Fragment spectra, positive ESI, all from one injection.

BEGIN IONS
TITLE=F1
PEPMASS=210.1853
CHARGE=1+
83.086 21 C6H11+
128.107 73 C7H14NO+ loss of C6H10
210.185 100 precursor
END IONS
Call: C13H24NO+; most likely C13H23NO as [M+H]+. No structure assigned. (p = 0.86). Eluted at 9.8 min.

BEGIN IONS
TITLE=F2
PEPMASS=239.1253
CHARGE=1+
79.055 3 C6H7+
89.060 8 C4H9O2+
90.977 4
95.086 10 C7H11+
105.034 6 C7H5O+
107.086 5 C8H11+
109.101 10 C8H13+
113.000 19
113.060 4 C6H9O2+
119.085 5 C9H11+
121.101 8 C9H13+
123.081 18 C8H11O+
123.117 4 C9H15+
133.086 3 C6H13O3+
137.096 4 C9H13O+
161.060 5
161.096 4 C11H13O+ loss of H7NaO3
163.075 7
181.085 5 C8H14NaO3+ loss of C3H6O
221.097 9
225.055 6
239.125 100 precursor
END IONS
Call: Tentatively Dimethyl azelate, COC(=O)CCCCCCCC(=O)OC (C11H20O4, [M+Na]+). Likely class: Fatty Acyls. This ion alone may not settle the call. (p = 0.66). Eluted at 9.2 min.

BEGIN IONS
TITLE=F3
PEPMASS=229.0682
81.070 6 C6H9+
83.086 3
95.086 11
96.089 5
97.065 2
97.102 2
109.102 7
110.105 3
119.086 3
133.101 3
137.096 2
175.148 8
176.151 8
193.158 2
194.162 2
197.041 3
211.058 3
212.065 100 C14H12S+•
214.045 2
229.068 64 precursor
END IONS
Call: Best ion formula, uncertain: C14H13OS+. (p = 0.65). Eluted at 8.0 min.

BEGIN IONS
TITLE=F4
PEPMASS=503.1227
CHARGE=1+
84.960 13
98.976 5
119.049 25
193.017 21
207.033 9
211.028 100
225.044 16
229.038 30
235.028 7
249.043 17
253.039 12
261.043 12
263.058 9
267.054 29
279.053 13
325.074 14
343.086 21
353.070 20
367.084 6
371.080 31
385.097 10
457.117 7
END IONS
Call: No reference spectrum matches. Formula candidates: C21H27O12S+, score 0.49; C22H23N4O8S+, score 0.24. Eluted at 8.2 min.

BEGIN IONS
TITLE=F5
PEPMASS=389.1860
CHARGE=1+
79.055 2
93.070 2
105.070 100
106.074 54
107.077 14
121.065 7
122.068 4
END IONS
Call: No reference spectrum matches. Formula candidates: C24H25N2O3+, score 0.90. If right, neutral C24H24N2O3, [M+H]+. If C24H25N2O3+: fragment formulas: 121.065 C8H9O+, 105.070 C8H9+. Eluted at 8.9 min.

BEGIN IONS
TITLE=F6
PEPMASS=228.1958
81.070 9 C6H9+
88.076 100 C4H10NO+
90.977 7
91.980 4
95.086 4 C7H11+
109.101 3
116.952 5
117.960 5
118.967 5
119.975 7
128.951 3
134.962 2
141.128 5 C9H17O+ loss of C4H9NO
141.984 3
145.955 4
163.940 6
163.965 12
175.149 4
181.951 3
186.956 2
228.196 52 precursor
END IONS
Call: [M+H]+ of C13H25NO2; a weak lead is 13-aminotridec-8-enoic acid, NCCCCC=CCCCCCCC(=O)O or something close to it. Likely class: Fatty Acyls. This scan alone may not settle the call. (p = 0.62). Eluted at 9.4 min.
Ranked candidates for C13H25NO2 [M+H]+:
- 13-aminotridec-8-enoic acid, NCCCCC=CCCCCCCC(=O)O, p=0.62
- something else, p=0.38

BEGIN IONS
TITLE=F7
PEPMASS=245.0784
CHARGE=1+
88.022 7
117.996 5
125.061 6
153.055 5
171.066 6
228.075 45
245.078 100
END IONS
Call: Best ion formula, uncertain: C12H14NaO4+. This scan alone may not settle the call. Eluted at 8.9 min.

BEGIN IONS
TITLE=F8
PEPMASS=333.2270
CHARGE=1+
85.065 3
87.081 5 C5H11O+
95.050 2
107.086 2
113.060 100 C6H9O2+
119.086 2
123.081 3
145.122 5 C8H17O2+
175.112 2
271.282 10
311.694 2
315.196 3
END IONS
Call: C17H33O6+; most likely C17H32O6 as [M+H]+. No structure assigned. (p = 0.83). Eluted at 9.5 min.
Ranked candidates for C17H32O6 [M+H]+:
- C=CC(=O)OC(C)COC(C)COC(C)COC(C)COCC, p=0.09
- C=CC(=O)OCCCOCCCOCCCOCCCOCC (in silico), p=0.03
- something else, p=0.88

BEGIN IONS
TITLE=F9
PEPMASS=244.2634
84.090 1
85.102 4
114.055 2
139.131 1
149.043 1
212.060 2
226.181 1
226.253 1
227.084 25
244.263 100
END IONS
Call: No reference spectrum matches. No confident formula. Low-mass fragments fit 85.102 C6H13+. Eluted at 9.1 min.

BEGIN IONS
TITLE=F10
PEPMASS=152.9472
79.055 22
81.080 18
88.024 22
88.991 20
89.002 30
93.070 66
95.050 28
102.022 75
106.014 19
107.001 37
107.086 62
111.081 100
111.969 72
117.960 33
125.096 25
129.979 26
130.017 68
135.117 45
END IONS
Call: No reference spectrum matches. No confident formula. Eluted at 8.8 min.

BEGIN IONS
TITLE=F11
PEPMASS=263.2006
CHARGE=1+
81.071 25 C6H9+
93.071 23 C7H9+
95.086 29 C7H11+
107.086 41 C8H11+
109.102 24 C8H13+
121.101 30 C9H13+
133.101 18 C10H13+
135.117 28 C10H15+
145.102 17 C11H13+
147.117 23 C11H15+
149.133 40 C11H17+
161.042 16
167.106 21
175.058 49
187.148 18 C14H19+ loss of C3H8O2
189.073 25
189.128 18 C13H17O+ loss of C4H10O
203.090 21
207.139 17 C13H19O2+ loss of C4H8
227.180 19 C17H23+ loss of 2 H2O
245.190 24
263.200 100 precursor
END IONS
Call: The ion is C17H27O2+. (p = 1.00). Eluted at 9.6 min.

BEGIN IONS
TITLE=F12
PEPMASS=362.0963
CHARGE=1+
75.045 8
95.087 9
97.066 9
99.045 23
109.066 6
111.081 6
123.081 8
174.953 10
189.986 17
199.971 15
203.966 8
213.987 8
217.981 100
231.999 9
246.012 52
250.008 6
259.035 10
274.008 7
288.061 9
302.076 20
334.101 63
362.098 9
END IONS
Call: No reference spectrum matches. No confident formula. Neutral losses: C2H4O2 to 302.076. Low-mass fragments fit 109.066 C7H9O+, 99.045 C5H7O2+. Eluted at 9.7 min.

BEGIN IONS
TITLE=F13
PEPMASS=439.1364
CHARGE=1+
81.034 2 C5H5O+
119.050 15 C8H7O+
123.042 2 C5H8NaO2+
137.058 5 C6H10NaO2+
193.082 3
197.891 2
212.117 2 C13H17NaO+•
222.789 2
237.075 2
251.128 2 C14H19O4+
285.074 7 C14H14NaO5+
303.085 10 C14H16NaO6+
309.166 4
387.059 2
421.125 4
439.137 100 precursor
END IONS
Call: Best ion formula, uncertain: C22H24NaO8+. (p = 0.79). Eluted at 8.4 min.

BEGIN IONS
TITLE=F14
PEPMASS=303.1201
81.071 4 C6H9+
83.050 6 C5H7O+
88.076 2
90.977 8
93.070 3 C7H9+
95.086 4 C7H11+
97.065 4 C6H9O+
107.086 2 C8H11+
109.102 3 C8H13+
115.076 20 C6H11O2+
116.071 4
119.086 3 C9H11+
133.102 4 C10H13+
147.117 4 C11H15+
171.138 3
173.132 2
175.148 3 C13H19+
181.084 3 C8H14NaO3+
185.132 2 C14H17+
250.188 3
256.884 2
303.120 100 precursor
END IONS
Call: Best ion formula, uncertain: C15H20NaO5+. (p = 0.57). Eluted at 9.5 min.

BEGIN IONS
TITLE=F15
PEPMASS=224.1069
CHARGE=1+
95.050 4
105.034 100 C7H5O+
113.964 29
131.974 7
137.964 2
141.959 24
146.060 3
150.027 2
155.974 5
156.982 2
159.969 15
177.957 4
200.972 5
224.107 83 precursor
END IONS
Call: Best ion formula, uncertain: C15H14NO+. (p = 0.63). Eluted at 9.0 min.

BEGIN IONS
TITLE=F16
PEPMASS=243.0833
211.058 10 C14H11S+ loss of CH4O
226.081 100 C15H14S+•
243.084 66 precursor
END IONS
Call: C15H15OS+; most likely C15H14OS as [M+H]+. No structure assigned. (p = 0.90). Eluted at 9.0 min.
Ranked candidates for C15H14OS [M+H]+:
- 9,9-dimethylthioxanthene 10-oxide, CC1(C)c2ccccc2S(=O)c2ccccc21, p=0.10
- 2,7-dimethyl-9H-thioxanthene 10-oxide, Cc1ccc2c(c1)Cc1cc(C)ccc1S2=O, p=0.07
- 2-ethyl-8-methyldibenzothiophene 5-oxide, CCc1ccc2c(c1)-c1cc(C)ccc1S2=O, p=0.04
- 1,2-dimethyl-9H-thioxanthene 10-oxide, Cc1ccc2c(c1C)Cc1ccccc1S2=O, p=0.04
- something else, p=0.75

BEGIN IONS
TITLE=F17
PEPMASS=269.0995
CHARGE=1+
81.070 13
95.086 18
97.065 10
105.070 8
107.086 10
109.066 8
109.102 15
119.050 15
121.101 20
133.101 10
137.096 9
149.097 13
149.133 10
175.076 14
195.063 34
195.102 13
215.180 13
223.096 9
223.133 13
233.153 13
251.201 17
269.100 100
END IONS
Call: Best ion formula, uncertain: C17H17OS+. The call may need more than this one scan. Eluted at 8.3 min.

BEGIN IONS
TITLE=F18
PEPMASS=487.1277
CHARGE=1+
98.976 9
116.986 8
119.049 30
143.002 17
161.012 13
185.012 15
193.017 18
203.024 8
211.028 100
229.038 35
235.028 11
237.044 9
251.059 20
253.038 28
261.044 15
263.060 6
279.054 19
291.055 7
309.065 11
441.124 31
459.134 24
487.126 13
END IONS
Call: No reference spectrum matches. No confident formula. Neutral losses: CO to 459.134, CH2O2 to 441.124. Low-mass fragments fit 119.049 C8H7O+. Eluted at 8.3 min.

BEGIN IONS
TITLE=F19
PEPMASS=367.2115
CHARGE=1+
81.070 21 C6H9+
107.086 22 C8H11+
109.102 25 C8H13+
123.117 23 C9H15+
133.101 26 C10H13+
137.060 33 C8H9O2+
139.075 45 C8H11O2+
151.112 100 C10H15O+
161.096 22 C11H13O+
167.070 69 C9H11O3+
177.091 49 C11H13O2+
179.107 53 C11H15O2+
195.101 28 C11H15O3+
237.112 68 C13H17O4+
247.169 23 C16H23O2+
257.154 20 C17H21O2+
271.169 31 C18H23O2+ loss of C2H8O4
275.164 31 C17H23O3+ loss of C3H8O3
299.164 61 C19H23O3+ loss of CH8O3
317.175 85
335.185 27
349.201 23 C20H29O5+ loss of H2O
END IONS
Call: C20H31O6+; most likely C20H30O6 as [M+H]+. No structure assigned. (p = 0.82). Eluted at 9.7 min.
Ranked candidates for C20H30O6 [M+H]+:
- COC(=O)C(C)CCCC1(C)CCC2(O1)C(=O)C(C)=C(C)C2(O)C(C)=O, p=0.18
- something else, p=0.82

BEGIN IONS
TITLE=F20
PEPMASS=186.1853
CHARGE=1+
84.960 4
88.076 1
115.954 2
116.107 59 C6H14NO+ loss of C5H10
116.962 1
132.957 3
133.965 3
144.957 1
150.967 1
162.968 3
186.185 100 precursor
END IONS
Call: C11H24NO+; most likely C11H23NO as [M+H]+. No structure assigned. This scan alone may not settle the call. (p = 0.93). Eluted at 9.7 min.
Ranked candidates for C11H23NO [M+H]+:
- undecanamide, CCCCCCCCCCC(N)=O, p=0.44
- something else, p=0.56

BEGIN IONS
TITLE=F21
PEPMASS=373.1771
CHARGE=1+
81.070 8 C6H9+
83.050 3
90.977 23
91.055 5 C7H7+
109.065 4
113.060 9 C6H9O2+
119.049 100 C8H7O+
127.076 5 C7H11O2+
147.117 2
158.964 4
175.016 65 C8H8KO2+
226.217 2
231.078 11 C12H16KO2+
236.907 5
261.053 12 C12H14KO4+
311.686 2
311.715 2
317.115 73
343.187 3
END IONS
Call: C20H30KO4+; most likely C20H30O4 as [M+K]+. No structure assigned. This ion alone may not settle the call. (p = 0.74). Eluted at 9.4 min.

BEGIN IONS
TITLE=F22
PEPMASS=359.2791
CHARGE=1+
79.055 14 C6H7+
81.070 22 C6H9+
85.102 30 C6H13+
93.070 19 C7H9+
95.086 28 C7H11+
97.102 16 C7H13+
107.086 21 C8H11+
109.102 15 C8H13+
113.096 28 C7H13O+
121.101 27 C9H13+
125.096 19 C8H13O+
139.112 25 C9H15O+
141.127 11 C9H17O+
147.117 15 C11H15+
149.096 16 C10H13O+
165.128 21 C11H17O+
183.138 14 C11H19O2+
185.118 18 C10H17O3+
259.205 10
277.216 100 C18H29O2+ loss of C2H10O3
295.227 45 C18H31O3+ loss of C2H8O2
323.258 33 C20H35O3+ loss of 2 H2O
END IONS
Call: Tentatively the lipid FA 18:1;O3 ethyl ester (C20H38O5, [M+H]+). (p = 0.51). Eluted at 9.9 min.

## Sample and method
Acquired on: Q Exactive
Method: positive mode
Run type: blank
Dataset: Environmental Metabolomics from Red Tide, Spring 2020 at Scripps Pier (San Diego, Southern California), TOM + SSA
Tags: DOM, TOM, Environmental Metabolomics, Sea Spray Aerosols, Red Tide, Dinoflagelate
